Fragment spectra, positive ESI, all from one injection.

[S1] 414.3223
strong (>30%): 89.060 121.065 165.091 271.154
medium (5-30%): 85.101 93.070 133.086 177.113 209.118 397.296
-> Likely formula C23H40O5 ([M+NH4]+, ion C23H44NO5+). Retention time: 10.7 min.
Peak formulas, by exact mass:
  85.101: C6H13+
  93.070: C7H9+
  121.065: C8H9O+
  165.091: C10H13O2+
  209.118: C12H17O3+
  271.154: C14H23O5+
  397.296: C23H41O5+ (NH3 lost)
Possible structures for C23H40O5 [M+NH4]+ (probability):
  CCCCCCC(C)(C)c1ccc(OCCOCCOCCOCCO)cc1: 0.30
  other: 0.70

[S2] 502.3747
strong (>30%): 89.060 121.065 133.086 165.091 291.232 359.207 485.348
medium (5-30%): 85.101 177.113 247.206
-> Tentatively CCCCCCCCCc1ccc(OCCOCCOCCOCCOCCOCCO)cc1 or a related isomer (C27H48O7, [M+NH4]+). Class: Benzene and substituted derivatives. Retention time: 10.7 min.
Peak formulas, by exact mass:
  85.101: C6H13+
  121.065: C8H9O+
  165.091: C10H13O2+
  247.206: C17H27O+
  359.207: C18H31O7+
  485.348: C27H49O7+ (NH3 lost)
Possible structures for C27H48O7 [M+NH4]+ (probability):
  CCCCCCC(C)(C)c1ccc(OCCOCCOCCOCCOCCOCCO)cc1: 0.21
  CCCCCCCCCc1ccc(OCCOCCOCCOCCOCCOCCO)cc1: 0.14
  other: 0.65

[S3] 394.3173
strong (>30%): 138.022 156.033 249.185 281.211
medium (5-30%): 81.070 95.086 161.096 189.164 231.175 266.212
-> Tentative composition C20H44NO6+. A better scan would help confirm this. Retention time: 10.7 min.

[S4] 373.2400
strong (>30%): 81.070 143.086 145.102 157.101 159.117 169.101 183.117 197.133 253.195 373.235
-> Tentative composition C20H37O4S+. This ion alone may not settle the call. Retention time: 10.7 min.
Peak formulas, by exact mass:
  81.070: C6H9+
  143.086: C11H11+
  145.102: C11H13+
  157.101: C12H13+
  159.117: C12H15+
  169.101: C13H13+
  183.117: C14H15+
  197.133: C15H17+
  253.195: C19H25+

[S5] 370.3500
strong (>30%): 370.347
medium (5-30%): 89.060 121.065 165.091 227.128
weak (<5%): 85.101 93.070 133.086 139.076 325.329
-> Low-mass fragments fit 165.091 C10H13O2+, 133.086 C6H13O3+, 121.065 C8H9O+, 93.070 C7H9+, 89.060 C4H9O2+, 85.101 C6H13+. No formula scored well. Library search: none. Retention time: 10.8 min.

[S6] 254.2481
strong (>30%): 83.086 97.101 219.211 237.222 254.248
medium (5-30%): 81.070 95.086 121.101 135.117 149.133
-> Likely formula C16H31NO ([M+H]+, ion C16H32NO+). Class: Fatty Acyls. Retention time: 10.8 min.
Peak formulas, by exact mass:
  81.070: C6H9+
  83.086: C6H11+
  95.086: C7H11+
  97.101: C7H13+
  121.101: C9H13+
  135.117: C10H15+
  219.211: C16H27+ (H2O + NH3 lost)
  237.222: C16H29O+ (NH3 lost)
  254.248: C16H32NO+ (precursor)

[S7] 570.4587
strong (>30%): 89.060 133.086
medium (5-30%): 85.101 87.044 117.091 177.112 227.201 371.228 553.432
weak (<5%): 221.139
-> Likely formula C29H60O9 ([M+NH4]+, ion C29H64NO9+). Class: Organooxygen compounds. Retention time: 10.8 min.
Peak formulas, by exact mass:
  85.101: C6H13+
  87.044: C4H7O2+
  89.060: C4H9O2+
  117.091: C6H13O2+
  133.086: C6H13O3+
  177.112: C8H17O4+
  221.139: C10H21O5+
  227.201: C14H27O2+
  371.228: C16H35O9+
  553.432: C29H61O9+ (NH3 lost)
Possible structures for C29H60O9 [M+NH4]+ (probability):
  CCCCCCCCCCCCCOCCOCCOCCOCCOCCOCCOCCOCCO: 0.24
  CCCCCCCCCCCCOCCOCCOCCOCCOCCOCCOCCOCCOC: 0.04
  CC(C)CCCCCCCCCCOCCOCCOCCOCCOCCOCCOCCOCCO: 0.03
  other: 0.69

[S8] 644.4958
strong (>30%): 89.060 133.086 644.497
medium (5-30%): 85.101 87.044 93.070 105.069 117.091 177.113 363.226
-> Tentatively CCCCCCCCCCCCOCCOCCOCCOCCOCCOCCOCCOCCOCCOCCO or a related isomer (C32H66O11, [M+NH4]+). Class: Organooxygen compounds. Retention time: 10.8 min.
Peak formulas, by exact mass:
  85.101: C6H13+
  87.044: C4H7O2+
  89.060: C4H9O2+
  93.070: C7H9+
  105.069: C8H9+
  117.091: C6H13O2+
  133.086: C6H13O3+
  177.113: C8H17O4+
  644.497: C32H70NO11+ (precursor)
Possible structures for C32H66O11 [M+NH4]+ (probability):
  CCCCCCCCCCCCOCCOCCOCCOCCOCCOCCOCCOCCOCCOCCO: 0.61
  CC(C)CC(C)CC(CC(C)C)OCCOCCOCCOCCOCCOCCOCCOCCOCCOCCO: 0.03
  other: 0.36

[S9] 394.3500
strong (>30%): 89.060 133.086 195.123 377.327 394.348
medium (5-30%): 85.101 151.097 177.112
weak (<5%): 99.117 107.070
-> Low-mass fragments fit 151.097 C6H15O4+, 133.086 C6H13O3+, 107.070 C4H11O3+, 89.060 C4H9O2+, 85.101 C6H13+. No formula scored well. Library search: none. Retention time: 10.8 min.

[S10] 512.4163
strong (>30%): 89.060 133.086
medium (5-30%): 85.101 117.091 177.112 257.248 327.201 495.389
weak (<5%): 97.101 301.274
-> [M+NH4]+ of C26H54O8; probably Dodecylheptaglycol, CCCCCCCCCCCCOCCOCCOCCOCCOCCOCCOCCO or a near isomer. Class: Organooxygen compounds. Retention time: 10.9 min.
Peak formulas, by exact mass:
  85.101: C6H13+
  89.060: C4H9O2+
  97.101: C7H13+
  117.091: C6H13O2+
  133.086: C6H13O3+
  177.112: C8H17O4+
  257.248: C16H33O2+
  327.201: C14H31O8+
  495.389: C26H55O8+ (NH3 lost)
Possible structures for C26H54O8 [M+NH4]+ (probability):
  Dodecylheptaglycol, CCCCCCCCCCCCOCCOCCOCCOCCOCCOCCOCCO: 0.70
  other: 0.30

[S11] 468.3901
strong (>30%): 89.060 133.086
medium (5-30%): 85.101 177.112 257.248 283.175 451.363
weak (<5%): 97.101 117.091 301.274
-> Likely formula C24H50O7 ([M+NH4]+, ion C24H54NO7+). Class: Organooxygen compounds. Retention time: 10.9 min.
Peak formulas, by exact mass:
  85.101: C6H13+
  257.248: C16H33O2+
  283.175: C12H27O7+
  451.363: C24H51O7+ (NH3 lost)
Possible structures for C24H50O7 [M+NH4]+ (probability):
  Hexaethylene glycol monododecyl ether, CCCCCCCCCCCCOCCOCCOCCOCCOCCOCCO: 0.38
  CCCCCCCCCCC(C)OCCOCCOCCOCCOCCOCCO (in silico): 0.05
  other: 0.57

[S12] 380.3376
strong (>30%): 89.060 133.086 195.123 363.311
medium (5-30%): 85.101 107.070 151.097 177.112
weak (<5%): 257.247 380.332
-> [M+NH4]+ of C20H42O5; probably 3,6,9,12-Tetraoxatetracosan-1-ol, CCCCCCCCCCCCOCCOCCOCCOCCO or a near isomer. Class: Organooxygen compounds. Retention time: 10.9 min.
Peak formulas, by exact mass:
  85.101: C6H13+
  107.070: C4H11O3+
  151.097: C6H15O4+
  195.123: C8H19O5+
  363.311: C20H43O5+ (NH3 lost)
Possible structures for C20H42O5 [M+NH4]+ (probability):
  3,6,9,12-Tetraoxatetracosan-1-ol, CCCCCCCCCCCCOCCOCCOCCOCCO: 0.83
  2-[2-[2-[2-(3-methylundecoxy)ethoxy]ethoxy]ethoxy]ethanol, CCCCCCCCC(C)CCOCCOCCOCCOCCO: 0.06
  other: 0.11

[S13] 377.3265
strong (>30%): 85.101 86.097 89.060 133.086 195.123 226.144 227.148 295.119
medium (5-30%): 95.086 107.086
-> Low-mass fragments fit 133.086 C6H13O3+, 107.086 C8H11+, 95.086 C7H11+, 89.060 C4H9O2+, 86.097 C5H12N+, 85.101 C6H13+. No formula scored well. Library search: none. Retention time: 10.9 min.

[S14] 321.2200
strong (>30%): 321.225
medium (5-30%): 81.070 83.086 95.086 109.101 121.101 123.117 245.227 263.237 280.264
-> Low-mass fragments fit 123.117 C9H15+, 121.101 C9H13+, 109.101 C8H13+, 95.086 C7H11+, 83.086 C6H11+, 81.070 C6H9+. No formula scored well. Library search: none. Retention time: 10.9 min.

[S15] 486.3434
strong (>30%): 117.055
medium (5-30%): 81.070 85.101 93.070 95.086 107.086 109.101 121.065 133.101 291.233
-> Tentatively CCCCCCCCCc1ccc(OCCOCCOCCOCCOCC(=O)OC)cc1 or a related isomer (C26H44O7, [M+NH4]+). Retention time: 11.0 min.
Peak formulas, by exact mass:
  81.070: C6H9+
  85.101: C6H13+
  93.070: C7H9+
  95.086: C7H11+
  107.086: C8H11+
  109.101: C8H13+
  117.055: C5H9O3+
  121.065: C8H9O+
  133.101: C10H13+
  291.233: C19H31O2+

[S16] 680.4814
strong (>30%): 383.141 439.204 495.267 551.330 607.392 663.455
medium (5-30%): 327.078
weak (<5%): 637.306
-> Likely Tris(2,4-di-tert-butylphenyl)phosphate, CC(C)(C)c1ccc(OP(=O)(Oc2ccc(C(C)(C)C)cc2C(C)(C)C)Oc2ccc(C(C)(C)C)cc2C(C)(C)C)c(C(C)(C)C)c1 (C42H63O4P, [M+NH4]+). Class: Organic phosphoric acids and derivatives. Retention time: 11.0 min.
Peak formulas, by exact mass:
  327.078: C18H16O4P+
  383.141: C22H24O4P+
  439.204: C26H32O4P+
  495.267: C30H40O4P+
  551.330: C34H48O4P+
  607.392: C38H56O4P+ (C4H11N lost)
  663.455: C42H64O4P+ (NH3 lost)
Possible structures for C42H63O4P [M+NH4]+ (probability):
  Tris(2,4-di-tert-butylphenyl)phosphate, CC(C)(C)c1ccc(OP(=O)(Oc2ccc(C(C)(C)C)cc2C(C)(C)C)Oc2ccc(C(C)(C)C)cc2C(C)(C)C)c(C(C)(C)C)c1: 0.76
  other: 0.24

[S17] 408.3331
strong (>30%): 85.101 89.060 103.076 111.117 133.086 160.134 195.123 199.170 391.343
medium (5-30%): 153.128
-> Tentative composition C21H46NO6+. Retention time: 11.1 min.
Peak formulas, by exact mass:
  85.101: C6H13+
  103.076: C5H11O2+
  111.117: C8H15+
  153.128: C10H17O+
  160.134: C8H18NO2+
  195.123: C8H19O5+
  199.170: C12H23O2+

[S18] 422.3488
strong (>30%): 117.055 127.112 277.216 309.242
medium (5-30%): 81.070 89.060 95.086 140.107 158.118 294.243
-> Tentative composition C22H48NO6+. A better scan would help confirm this. Retention time: 11.1 min.
Peak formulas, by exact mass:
  81.070: C6H9+
  95.086: C7H11+
  117.055: C5H9O3+
  127.112: C8H15O+
  158.118: C8H16NO2+
  309.242: C19H33O3+

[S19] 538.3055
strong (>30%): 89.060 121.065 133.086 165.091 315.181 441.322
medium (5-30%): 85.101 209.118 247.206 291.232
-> Tentatively CCCCCCCCCc1ccc(OCCOCCOCCOCCOCCOS(=O)(=O)O)cc1 or a related isomer (C25H44O9S, [M+NH4]+). Class: Benzene and substituted derivatives. Retention time: 11.1 min.
Peak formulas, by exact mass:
  85.101: C6H13+
  89.060: C4H9O2+
  121.065: C8H9O+
  133.086: C6H13O3+
  165.091: C10H13O2+
  209.118: C12H17O3+
  247.206: C17H27O+
  291.232: C19H31O2+
  315.181: C16H27O6+
  441.322: C25H45O6+ (H3NO3S lost)
Possible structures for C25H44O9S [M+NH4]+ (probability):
  CCCCCCCCCc1ccc(OCCOCCOCCOCCOCCOS(=O)(=O)O)cc1: 0.29
  CCCCCCC(C)(C)c1ccc(OCCOCCOCCOCCOCCOS(=O)(=O)O)cc1 (in silico): 0.09
  other: 0.62

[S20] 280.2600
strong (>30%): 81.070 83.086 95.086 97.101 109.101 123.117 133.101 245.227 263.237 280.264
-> No formula scored well. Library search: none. Retention time: 11.2 min.

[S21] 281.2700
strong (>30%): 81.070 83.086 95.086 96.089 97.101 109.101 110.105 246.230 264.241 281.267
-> Low-mass fragments fit 81.070 C6H9+. No formula scored well. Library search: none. Retention time: 11.2 min.

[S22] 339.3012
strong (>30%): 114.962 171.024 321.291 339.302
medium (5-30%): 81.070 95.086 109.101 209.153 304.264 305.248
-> Likely formula C20H38N2O2 ([M+H]+, ion C20H39N2O2+). A better scan would help confirm this. Retention time: 11.2 min.
Peak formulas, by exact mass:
  81.070: C6H9+
  95.086: C7H11+
  109.101: C8H13+
  209.153: C13H21O2+
  304.264: C20H34NO+ (H2O + NH3 lost)
  321.291: C20H37N2O+ (H2O lost)
  339.302: C20H39N2O2+ (precursor)

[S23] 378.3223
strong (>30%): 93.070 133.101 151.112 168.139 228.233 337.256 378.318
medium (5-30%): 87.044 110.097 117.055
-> Ranked ion formulas (unconfirmed): C20H44NO5+, score 0.75. Under C20H44NO5+: assigned ions: 228.233 C14H30NO+, 168.139 C10H18NO+, 151.112 C10H15O+, 133.101 C10H13+, 117.055 C5H9O3+, 93.070 C7H9+, 87.044 C4H7O2+. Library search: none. Retention time: 11.2 min.

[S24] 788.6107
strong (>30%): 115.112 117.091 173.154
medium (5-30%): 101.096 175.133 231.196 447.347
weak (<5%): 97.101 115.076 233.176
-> Likely formula C40H82O13 ([M+NH4]+, ion C40H86NO13+). Class: Organooxygen compounds. Retention time: 11.3 min.
Peak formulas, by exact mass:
  101.096: C6H13O+
  115.112: C7H15O+
  117.091: C6H13O2+
  173.154: C10H21O2+
  175.133: C9H19O3+
  231.196: C13H27O3+
Possible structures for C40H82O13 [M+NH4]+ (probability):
  CCCCOCC(C)OCC(C)OCC(C)OCC(C)OCC(C)OCC(C)OCC(C)OCC(C)OCC(C)OCC(C)OCC(C)OCC(C)O: 0.49
  CCCCOC(C)COC(C)COC(C)COC(C)COC(C)COC(C)COC(C)COC(C)COC(C)COC(C)COC(C)COC(C)CO: 0.15
  other: 0.36

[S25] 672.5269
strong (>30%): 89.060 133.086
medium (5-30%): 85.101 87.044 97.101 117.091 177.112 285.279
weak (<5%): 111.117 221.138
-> Likely formula C34H70O11 ([M+NH4]+, ion C34H74NO11+). Class: Organooxygen compounds. Retention time: 11.3 min.
Peak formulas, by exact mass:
  85.101: C6H13+
  87.044: C4H7O2+
  89.060: C4H9O2+
  97.101: C7H13+
  117.091: C6H13O2+
  133.086: C6H13O3+
  177.112: C8H17O4+
  285.279: C18H37O2+
Possible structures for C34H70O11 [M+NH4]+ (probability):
  CCCCCCCCCCCCCCOCCOCCOCCOCCOCCOCCOCCOCCOCCOCCO: 0.28
  CCCCCCCCCCCCC(C)OCCOCCOCCOCCOCCOCCOCCOCCOCCOCCO (in silico): 0.05
  other: 0.67

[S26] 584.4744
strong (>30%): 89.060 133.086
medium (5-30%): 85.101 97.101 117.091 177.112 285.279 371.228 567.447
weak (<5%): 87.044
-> Tentatively CCCCCCCCCCCCCCOCCOCCOCCOCCOCCOCCOCCOCCO or a related isomer (C30H62O9, [M+NH4]+). Class: Organooxygen compounds. Retention time: 11.3 min.
Peak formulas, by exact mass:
  85.101: C6H13+
  87.044: C4H7O2+
  89.060: C4H9O2+
  97.101: C7H13+
  117.091: C6H13O2+
  133.086: C6H13O3+
  177.112: C8H17O4+
  285.279: C18H37O2+
  371.228: C16H35O9+
  567.447: C30H63O9+ (NH3 lost)
Possible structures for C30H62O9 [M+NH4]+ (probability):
  CCCCCCCCCCCCCCOCCOCCOCCOCCOCCOCCOCCOCCO: 0.65
  other: 0.35

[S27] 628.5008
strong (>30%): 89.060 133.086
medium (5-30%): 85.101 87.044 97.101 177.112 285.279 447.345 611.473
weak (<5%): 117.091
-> Tentatively CCCCCCCCCCCCCCOCCOCCOCCOCCOCCOCCOCCOCCOCCO or a related isomer (C32H66O10, [M+NH4]+). Class: Organooxygen compounds. Retention time: 11.3 min.
Peak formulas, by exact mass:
  85.101: C6H13+
  87.044: C4H7O2+
  89.060: C4H9O2+
  97.101: C7H13+
  133.086: C6H13O3+
  177.112: C8H17O4+
  285.279: C18H37O2+
  611.473: C32H67O10+ (NH3 lost)
Possible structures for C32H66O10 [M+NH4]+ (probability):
  CCCCCCCCCCCCCCOCCOCCOCCOCCOCCOCCOCCOCCOCCO: 0.69
  other: 0.31

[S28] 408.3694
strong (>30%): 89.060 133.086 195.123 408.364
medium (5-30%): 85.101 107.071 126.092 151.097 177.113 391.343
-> Low-mass fragments fit 151.097 C6H15O4+, 133.086 C6H13O3+, 126.092 C7H12NO+, 107.071 C4H11O3+, 89.060 C4H9O2+, 85.101 C6H13+. No formula scored well. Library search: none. Retention time: 11.3 min.

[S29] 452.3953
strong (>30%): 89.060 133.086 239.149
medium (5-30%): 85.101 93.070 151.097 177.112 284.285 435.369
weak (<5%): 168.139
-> [M+NH4]+ of C24H50O6; probably CCCCCCCCCCCCCCOCCOCCOCCOCCOCCO or a near isomer. Class: Organooxygen compounds. Retention time: 11.3 min.
Peak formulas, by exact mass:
  85.101: C6H13+
  93.070: C7H9+
  151.097: C6H15O4+
  168.139: C10H18NO+
  239.149: C10H23O6+
  435.369: C24H51O6+ (NH3 lost)
Possible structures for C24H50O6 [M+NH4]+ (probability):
  CCCCCCCCCCCCCCOCCOCCOCCOCCOCCO: 0.72
  other: 0.28

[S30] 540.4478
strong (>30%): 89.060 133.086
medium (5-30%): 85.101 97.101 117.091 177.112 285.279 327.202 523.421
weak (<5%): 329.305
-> Tentatively CCCCCCCCCCCCCCOCCOCCOCCOCCOCCOCCOCCO or a related isomer (C28H58O8, [M+NH4]+). Class: Organooxygen compounds. Retention time: 11.3 min.
Peak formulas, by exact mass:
  85.101: C6H13+
  97.101: C7H13+
  117.091: C6H13O2+
  285.279: C18H37O2+
  327.202: C14H31O8+
  523.421: C28H59O8+ (NH3 lost)
Possible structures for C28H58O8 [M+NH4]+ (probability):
  CCCCCCCCCCCCCCOCCOCCOCCOCCOCCOCCOCCO: 0.53
  other: 0.47

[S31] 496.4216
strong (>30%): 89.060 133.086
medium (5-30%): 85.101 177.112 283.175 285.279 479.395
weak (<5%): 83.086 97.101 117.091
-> Tentatively 3,6,9,12,15,18-Hexaoxadotriacontan-1-ol, CCCCCCCCCCCCCCOCCOCCOCCOCCOCCOCCO or a related isomer (C26H54O7, [M+NH4]+). Class: Organooxygen compounds. Retention time: 11.3 min.
Peak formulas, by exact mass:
  85.101: C6H13+
  97.101: C7H13+
  283.175: C12H27O7+
  479.395: C26H55O7+ (NH3 lost)
Possible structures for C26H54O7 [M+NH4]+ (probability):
  3,6,9,12,15,18-Hexaoxadotriacontan-1-ol, CCCCCCCCCCCCCCOCCOCCOCCOCCOCCOCCO: 0.59
  other: 0.41

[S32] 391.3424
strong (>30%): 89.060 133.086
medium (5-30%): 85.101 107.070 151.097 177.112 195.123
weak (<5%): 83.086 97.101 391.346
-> [M+H]+ of C22H46O5; probably 2-[2-[2-(2-tetradecoxyethoxy)ethoxy]ethoxy]ethanol, CCCCCCCCCCCCCCOCCOCCOCCOCCO or a near isomer. Class: Organooxygen compounds. Retention time: 11.3 min.
Peak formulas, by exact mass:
  85.101: C6H13+
  107.070: C4H11O3+
  151.097: C6H15O4+
  195.123: C8H19O5+
  391.346: C22H47O5+ (precursor)
Possible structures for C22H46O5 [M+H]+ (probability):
  2-[2-[2-(2-tetradecoxyethoxy)ethoxy]ethoxy]ethanol, CCCCCCCCCCCCCCOCCOCCOCCOCCO: 0.72
  other: 0.28

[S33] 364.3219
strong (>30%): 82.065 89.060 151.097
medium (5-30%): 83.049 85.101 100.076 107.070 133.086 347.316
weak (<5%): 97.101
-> Ion formula C23H42NO2+; adduct and structure open. A better scan would help confirm this. Retention time: 11.3 min.
Peak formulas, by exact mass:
  82.065: C5H8N+
  83.049: C5H7O+
  85.101: C6H13+
  100.076: C5H10NO+

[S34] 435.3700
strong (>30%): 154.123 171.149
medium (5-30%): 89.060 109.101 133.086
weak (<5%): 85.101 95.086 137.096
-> Low-mass fragments fit 171.149 C9H19N2O+, 154.123 C9H16NO+, 133.086 C6H13O3+, 109.101 C8H13+, 89.060 C4H9O2+. Ranked ion formulas (unconfirmed): C25H47N4O2+, score 0.31. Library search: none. Retention time: 11.3 min.

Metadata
Source given for the study: environmental samples
Instrument: Q Exactive
Study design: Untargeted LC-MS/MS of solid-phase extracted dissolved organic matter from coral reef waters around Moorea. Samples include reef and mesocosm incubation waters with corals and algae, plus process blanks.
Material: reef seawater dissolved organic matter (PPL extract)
Setting: coral reef, Moorea
Extract: solid-phase extraction (PPL)
Dataset: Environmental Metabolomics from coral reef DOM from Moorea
